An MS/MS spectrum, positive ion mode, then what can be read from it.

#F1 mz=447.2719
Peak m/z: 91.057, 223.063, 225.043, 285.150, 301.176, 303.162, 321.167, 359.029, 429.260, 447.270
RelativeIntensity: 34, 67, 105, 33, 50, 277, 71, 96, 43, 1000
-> Tentative composition C24H40NaO6+. Retention time: 10.2 min.

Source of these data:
Source given for the study: environmental samples
Acquired on: Q Exactive
Study design: An inter-laboratory comparison of LC-MS/MS analysis of a surface dissolved organic matter (DOM) sample from a pier seawater collection, extracted by solid phase extraction. The runs compare different sample amounts or elution preparations of the same DOM extract.
This injection: setting: pier surface seawater; extract: solid phase extraction (PPL); material: surface seawater dissolved organic matter
Data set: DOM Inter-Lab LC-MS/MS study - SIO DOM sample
Keywords: DOM, LC-MS/MS, Inter-Lab comparison
